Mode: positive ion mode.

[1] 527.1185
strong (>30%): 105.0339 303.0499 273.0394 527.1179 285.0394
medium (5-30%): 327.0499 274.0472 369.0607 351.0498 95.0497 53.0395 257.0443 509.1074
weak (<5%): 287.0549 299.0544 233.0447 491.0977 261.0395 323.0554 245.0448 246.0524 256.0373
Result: Tentatively O=C(OCC1OC(c2c(O)cc3oc4cc(O)c(O)cc4c(=O)c3c2O)C(O)C(O)C1O)c1ccccc1 (C26H22O12, [M+H]+). Likely class: Benzopyrans. Confidence 0.53. Collision energy 27.5.
Possible structures for C26H22O12 [M+H]+ (probability): O=C(OCC1OC(c2c(O)cc3oc4cc(O)c(O)cc4c(=O)c3c2O)C(O)C(O)C1O)c1ccccc1, p=0.53 | none of these, p=0.47
Assigned peaks: 53.0395: C4H5+ | 95.0497: C6H7O+ | 105.0339: C7H5O+ | 233.0447: C12H9O5+ | 257.0443: C14H9O5+ | 273.0394: C14H9O6+ | 274.0472: C14H10O6+• | 285.0394: C15H9O6+ | 287.0549: C15H11O6+ | 303.0499: C15H11O7+ | 327.0499: C17H11O7+ | 351.0498: C19H11O7+ | 369.0607: C19H13O8+ | 491.0977: C26H19O10+ | 509.1074: C26H21O11+ | 527.1179: precursor

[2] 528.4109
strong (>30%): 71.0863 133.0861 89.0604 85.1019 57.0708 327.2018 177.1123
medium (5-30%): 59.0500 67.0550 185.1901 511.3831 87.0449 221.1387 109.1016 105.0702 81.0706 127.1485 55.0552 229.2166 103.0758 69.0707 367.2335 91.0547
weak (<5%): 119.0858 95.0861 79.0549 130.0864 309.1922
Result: Tentatively CCCCCCCCCCOCCOCCOCCOCCOCCOCCOCCOCCO or a related isomer (C26H54O9, [M+NH4]+). Likely class: Organooxygen compounds. Confidence 0.68. Collision energy 27.5.
Possible structures for C26H54O9 [M+NH4]+ (probability): CCCCCCCCCCOCCOCCOCCOCCOCCOCCOCCOCCO, p=0.68 | none of these, p=0.32
Assigned peaks: 55.0552: C4H7+ | 57.0708: C4H9+ | 59.0500: C3H7O+ | 67.0550: C5H7+ | 69.0707: C5H9+ | 71.0863: C5H11+ | 81.0706: C6H9+ | 85.1019: C6H13+ | 87.0449: C4H7O2+ | 89.0604: C4H9O2+ | 91.0547: C7H7+ | 95.0861: C7H11+ | 103.0758: C5H11O2+ | 105.0702: C8H9+ | 109.1016: C8H13+ | 119.0858: C9H11+ | 127.1485: C9H19+ | 133.0861: C6H13O3+ | 177.1123: C8H17O4+ | 185.1901: C12H25O+ | 221.1387: C10H21O5+ | 229.2166: C14H29O2+ | 327.2018: C14H31O8+

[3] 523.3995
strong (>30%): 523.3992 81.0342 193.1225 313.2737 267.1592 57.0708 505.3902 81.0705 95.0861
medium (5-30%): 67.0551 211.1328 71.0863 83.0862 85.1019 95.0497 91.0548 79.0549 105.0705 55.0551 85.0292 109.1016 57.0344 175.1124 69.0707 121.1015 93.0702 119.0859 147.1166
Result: Ion C31H55O6+, likely [M+H]+ of C31H54O6; structure open. Confidence 0.82. Collision energy 27.5.
Assigned peaks: 55.0551: C4H7+ | 57.0344: C3H5O+ | 57.0708: C4H9+ | 67.0551: C5H7+ | 69.0707: C5H9+ | 71.0863: C5H11+ | 79.0549: C6H7+ | 81.0342: C5H5O+ | 81.0705: C6H9+ | 83.0862: C6H11+ | 85.0292: C4H5O2+ | 85.1019: C6H13+ | 91.0548: C7H7+ | 93.0702: C7H9+ | 95.0497: C6H7O+ | 95.0861: C7H11+ | 105.0705: C8H9+ | 109.1016: C8H13+ | 119.0859: C9H11+ | 121.1015: C9H13+ | 147.1166: C11H15+ | 175.1124: C12H15O+ | 193.1225: C12H17O2+ | 211.1328: C12H19O3+ | 267.1592: C15H23O4+ | 313.2737: C19H37O3+ | 505.3902: C31H53O5+ | 523.3992: precursor

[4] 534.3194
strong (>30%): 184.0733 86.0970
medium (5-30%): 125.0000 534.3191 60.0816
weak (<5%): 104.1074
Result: Probably PC 18:2, C26H48NO8P, as [M+H]+. Confidence 0.72. Collision energy 27.5.
Assigned peaks: 60.0816: C3H10N+ | 86.0970: C5H12N+ | 125.0000: C2H6O4P+ | 184.0733: C5H15NO4P+ | 534.3191: precursor

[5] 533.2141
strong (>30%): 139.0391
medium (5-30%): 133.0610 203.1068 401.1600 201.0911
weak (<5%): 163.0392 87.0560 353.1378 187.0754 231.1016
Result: Ranked ion formulas (unconfirmed): C27H37N2O5S2+ (score 0.16, explains 94%); C26H33N2O10+ (score 0.09, explains 94%). By mass alone: 139.0391 C7H7O3+. Collision energy 27.5.

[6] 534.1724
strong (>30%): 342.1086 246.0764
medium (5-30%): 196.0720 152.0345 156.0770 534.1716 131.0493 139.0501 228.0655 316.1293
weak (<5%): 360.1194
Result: Ranked ion formulas (unconfirmed): C24H28N3O11+ (score 0.29, explains 96%). By mass alone: 156.0770 C6H10N3O2+, 139.0501 C6H7N2O2+. Collision energy 27.5.

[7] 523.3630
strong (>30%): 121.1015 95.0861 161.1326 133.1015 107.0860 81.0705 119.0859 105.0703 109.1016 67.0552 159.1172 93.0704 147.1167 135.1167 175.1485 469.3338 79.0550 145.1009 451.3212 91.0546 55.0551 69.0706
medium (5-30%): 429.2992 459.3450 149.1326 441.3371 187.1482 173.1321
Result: Ion C30H51O7+, likely [M+H]+ of C30H50O7; structure open. Confidence 0.84. Collision energy 27.5.
Assigned peaks: 55.0551: C4H7+ | 67.0552: C5H7+ | 69.0706: C5H9+ | 79.0550: C6H7+ | 81.0705: C6H9+ | 91.0546: C7H7+ | 93.0704: C7H9+ | 95.0861: C7H11+ | 105.0703: C8H9+ | 107.0860: C8H11+ | 109.1016: C8H13+ | 119.0859: C9H11+ | 121.1015: C9H13+ | 133.1015: C10H13+ | 135.1167: C10H15+ | 145.1009: C11H13+ | 147.1167: C11H15+ | 149.1326: C11H17+ | 159.1172: C12H15+ | 161.1326: C12H17+ | 173.1321: C13H17+ | 175.1485: C13H19+ | 187.1482: C14H19+ | 441.3371: C29H45O3+ | 451.3212: C30H43O3+

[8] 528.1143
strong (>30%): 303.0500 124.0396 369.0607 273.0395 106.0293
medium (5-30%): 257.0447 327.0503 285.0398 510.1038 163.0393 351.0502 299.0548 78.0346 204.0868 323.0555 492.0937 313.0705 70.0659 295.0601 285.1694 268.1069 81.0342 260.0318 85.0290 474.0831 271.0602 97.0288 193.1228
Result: Ranked ion formulas (unconfirmed): C25H22NO12+ (score 0.89, explains 90%). Under C25H22NO12+: peaks explained: 510.1038 C25H20NO11+, 492.0937 C25H18NO10+, 474.0831 C25H16NO9+, 369.0607 C19H13O8+, 351.0502 C19H11O7+, 327.0503 C17H11O7+, 323.0555 C18H11O6+, 313.0705 C17H13O6+, 303.0500 C15H11O7+, 299.0548 C16H11O6+, 295.0601 C17H11O5+, 285.0398 C15H9O6+, 273.0395 C14H9O6+, 271.0602 C15H11O5+, 257.0447 C14H9O5+, 163.0393 C9H7O3+, 124.0396 C6H6NO2+, 106.0293 C6H4NO+, 97.0288 C5H5O2+, 85.0290 C4H5O2+, 81.0342 C5H5O+, 78.0346 C5H4N+, 70.0659 C4H8N+. Mass differences fit H2O to 510.1038, 2 H2O to 492.0937. Collision energy 27.5.

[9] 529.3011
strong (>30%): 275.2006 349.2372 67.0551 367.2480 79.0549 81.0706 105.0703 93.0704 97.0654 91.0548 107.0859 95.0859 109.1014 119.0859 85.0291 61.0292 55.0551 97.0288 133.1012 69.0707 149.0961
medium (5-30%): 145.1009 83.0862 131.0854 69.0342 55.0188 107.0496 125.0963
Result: Ion C27H45O10+, likely [M+H]+ of C27H44O10; structure open. Likely class: Fatty Acyls. Confidence 0.80. Collision energy 27.5.
Assigned peaks: 55.0188: C3H3O+ | 55.0551: C4H7+ | 61.0292: C2H5O2+ | 67.0551: C5H7+ | 69.0342: C4H5O+ | 69.0707: C5H9+ | 79.0549: C6H7+ | 81.0706: C6H9+ | 83.0862: C6H11+ | 85.0291: C4H5O2+ | 91.0548: C7H7+ | 93.0704: C7H9+ | 95.0859: C7H11+ | 97.0288: C5H5O2+ | 97.0654: C6H9O+ | 105.0703: C8H9+ | 107.0496: C7H7O+ | 107.0859: C8H11+ | 109.1014: C8H13+ | 119.0859: C9H11+ | 125.0963: C8H13O+ | 131.0854: C10H11+ | 133.1012: C10H13+ | 145.1009: C11H13+ | 149.0961: C10H13O+ | 275.2006: C18H27O2+ | 349.2372: C21H33O4+ | 367.2480: C21H35O5+

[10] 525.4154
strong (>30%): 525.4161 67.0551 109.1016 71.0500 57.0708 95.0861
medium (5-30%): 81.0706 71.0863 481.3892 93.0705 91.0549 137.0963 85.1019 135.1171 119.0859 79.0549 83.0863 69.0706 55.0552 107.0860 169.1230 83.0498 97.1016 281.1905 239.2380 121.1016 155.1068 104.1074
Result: By mass alone: 169.1230 C10H17O2+, 155.1068 C9H15O2+, 137.0963 C9H13O+, 135.1171 C10H15+, 121.1016 C9H13+, 119.0859 C9H11+, 109.1016 C8H13+, 107.0860 C8H11+, 104.1074 C5H14NO+, 97.1016 C7H13+, 95.0861 C7H11+, 93.0705 C7H9+, 91.0549 C7H7+, 85.1019 C6H13+, 83.0498 C5H7O+, 81.0706 C6H9+, 79.0549 C6H7+. Collision energy 27.5.

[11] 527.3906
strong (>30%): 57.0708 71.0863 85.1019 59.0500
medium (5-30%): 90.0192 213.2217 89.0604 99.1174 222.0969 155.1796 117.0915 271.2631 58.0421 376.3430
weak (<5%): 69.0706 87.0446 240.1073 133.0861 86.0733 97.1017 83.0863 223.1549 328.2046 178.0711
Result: By mass alone: 155.1796 C11H23+, 117.0915 C6H13O2+, 99.1174 C7H15+, 89.0604 C4H9O2+. Collision energy 27.5.

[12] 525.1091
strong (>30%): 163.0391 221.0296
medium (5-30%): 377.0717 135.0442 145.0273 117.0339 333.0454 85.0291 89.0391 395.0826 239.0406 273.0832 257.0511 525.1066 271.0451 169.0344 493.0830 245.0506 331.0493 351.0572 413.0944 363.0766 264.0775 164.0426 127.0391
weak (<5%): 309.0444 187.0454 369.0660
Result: By mass alone: 127.0391 C6H7O3+, 89.0391 C7H5+, 85.0291 C4H5O2+. Collision energy 27.5.

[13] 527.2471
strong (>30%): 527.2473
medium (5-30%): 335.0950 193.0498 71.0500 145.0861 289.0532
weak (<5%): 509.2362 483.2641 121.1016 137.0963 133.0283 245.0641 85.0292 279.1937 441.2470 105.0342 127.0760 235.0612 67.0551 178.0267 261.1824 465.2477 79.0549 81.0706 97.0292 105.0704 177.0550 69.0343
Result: Ion formula probably C24H40NaO11+. Confidence 0.58. Collision energy 27.5.
Assigned peaks: 67.0551: C5H7+ | 69.0343: C4H5O+ | 71.0500: C4H7O+ | 79.0549: C6H7+ | 81.0706: C6H9+ | 85.0292: C4H5O2+ | 97.0292: C5H5O2+ | 105.0342: C7H5O+ | 105.0704: C8H9+ | 121.1016: C9H13+ | 127.0760: C7H11O2+ | 133.0283: C8H5O2+ | 137.0963: C9H13O+ | 145.0861: C7H13O3+ | 177.0550: C10H9O3+ | 193.0498: C10H9O4+ | 235.0612: C12H11O5+ | 245.0641: C8H14NaO7+ | 261.1824: C15H26NaO2+ | 279.1937: C15H28NaO3+ | 289.0532: C9H14NaO9+ | 335.0950: C11H20NaO10+ | 441.2470: C21H38NaO8+ | 465.2477: C23H38NaO8+ | 509.2362: C24H38NaO10+ | 527.2473: precursor

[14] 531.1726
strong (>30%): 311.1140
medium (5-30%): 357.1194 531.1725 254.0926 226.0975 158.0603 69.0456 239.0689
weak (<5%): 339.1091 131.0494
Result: Ranked ion formulas (unconfirmed): C24H27N4O10+ (score 0.45, explains 88%). Collision energy 27.5.

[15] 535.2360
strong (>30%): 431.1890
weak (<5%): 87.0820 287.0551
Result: Ranked ion formulas (unconfirmed): C22H40NaO13+ (score 0.65, explains 77%); C28H39O8S+ (score 0.13, explains 77%). If right, neutral C22H40O13, [M+Na]+. Collision energy 27.5.

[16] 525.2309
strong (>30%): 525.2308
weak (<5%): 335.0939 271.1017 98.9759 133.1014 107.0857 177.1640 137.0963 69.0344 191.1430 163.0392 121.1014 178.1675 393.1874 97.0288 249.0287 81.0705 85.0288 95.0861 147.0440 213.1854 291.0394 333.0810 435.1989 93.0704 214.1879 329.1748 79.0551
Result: Ion C24H38NaO11+, likely [M+Na]+ of C24H38O11; structure open. Likely class: Fatty Acyls. Confidence 0.96. Collision energy 27.5.
Possible structures for C24H38O11 [M+Na]+ (probability): CC1=C(C=CC(C)OC2OC(COC3OCC(O)C(O)C3O)C(O)C(O)C2O)C(C)(C)CC(=O)C1, p=0.10 | CC1=C(C=CC(C)OC2OC(CO)C(O)C(O)C2OC2OCC(O)(CO)C2O)C(C)(C)CC(=O)C1, p=0.10 | 3-Oxo-alpha-ionol 9-[apiosyl-(1->6)-glucoside], CC1=CC(=O)CC(C)(C)C1C=CC(C)OC1OC(COC2OCC(O)(CO)C2O)C(O)C(O)C1O, p=0.05 | CC1=CC(=O)CC(C)(C)C1C=CC(C)OC1OC(COC2OC(CO)C(O)C2O)C(O)C(O)C1O, p=0.04 | none of these, p=0.71
Assigned peaks: 69.0344: C4H5O+ | 79.0551: C6H7+ | 81.0705: C6H9+ | 85.0288: C4H5O2+ | 93.0704: C7H9+ | 95.0861: C7H11+ | 97.0288: C5H5O2+ | 107.0857: C8H11+ | 121.1014: C9H13+ | 133.1014: C10H13+ | 137.0963: C9H13O+ | 147.0440: C9H7O2+ | 163.0392: C9H7O3+ | 177.1640: C13H21+ | 191.1430: C13H19O+ | 213.1854: C13H25O2+ | 333.0810: C11H18NaO10+ | 435.1989: C21H32NaO8+ | 525.2308: precursor

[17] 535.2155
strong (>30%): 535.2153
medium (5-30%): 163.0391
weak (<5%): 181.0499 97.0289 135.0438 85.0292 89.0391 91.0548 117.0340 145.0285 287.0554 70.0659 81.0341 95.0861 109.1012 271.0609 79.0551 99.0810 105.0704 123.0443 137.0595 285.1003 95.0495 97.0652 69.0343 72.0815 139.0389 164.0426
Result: By mass alone: 139.0389 C7H7O3+, 123.0443 C7H7O2+, 109.1012 C8H13+, 105.0704 C8H9+, 99.0810 C6H11O+, 97.0652 C6H9O+, 97.0289 C5H5O2+, 95.0861 C7H11+, 95.0495 C6H7O+, 91.0548 C7H7+, 89.0391 C7H5+, 81.0341 C5H5O+. Collision energy 27.5.

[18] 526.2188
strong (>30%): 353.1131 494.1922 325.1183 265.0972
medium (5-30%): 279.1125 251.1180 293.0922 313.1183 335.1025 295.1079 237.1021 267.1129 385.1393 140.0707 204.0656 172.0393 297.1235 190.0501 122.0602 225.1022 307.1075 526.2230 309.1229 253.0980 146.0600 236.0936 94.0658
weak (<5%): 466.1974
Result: Ranked ion formulas (unconfirmed): C27H32N3O8+ (score 0.39, explains 100%). Mass differences fit CH4O to 494.1922. By mass alone: 146.0600 C9H8NO+, 140.0707 C7H10NO2+, 122.0602 C7H8NO+, 94.0658 C6H8N+. Collision energy 27.5.

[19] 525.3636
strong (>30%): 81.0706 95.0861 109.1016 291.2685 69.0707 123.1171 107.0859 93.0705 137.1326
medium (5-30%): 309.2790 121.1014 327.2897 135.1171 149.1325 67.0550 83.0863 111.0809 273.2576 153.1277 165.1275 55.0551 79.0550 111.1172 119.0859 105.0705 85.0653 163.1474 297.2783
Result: Ion formula probably C26H53O10+. Confidence 0.56. Collision energy 27.5.
Assigned peaks: 55.0551: C4H7+ | 67.0550: C5H7+ | 69.0707: C5H9+ | 79.0550: C6H7+ | 81.0706: C6H9+ | 83.0863: C6H11+ | 85.0653: C5H9O+ | 93.0705: C7H9+ | 95.0861: C7H11+ | 105.0705: C8H9+ | 107.0859: C8H11+ | 109.1016: C8H13+ | 111.0809: C7H11O+ | 111.1172: C8H15+ | 119.0859: C9H11+ | 121.1014: C9H13+ | 123.1171: C9H15+ | 135.1171: C10H15+ | 137.1326: C10H17+ | 149.1325: C11H17+ | 153.1277: C10H17O+ | 165.1275: C11H17O+ | 273.2576: C20H33+ | 327.2897: C20H39O3+

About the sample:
Study organism: Coffea arabica
MS platform: Q Exactive
Dataset: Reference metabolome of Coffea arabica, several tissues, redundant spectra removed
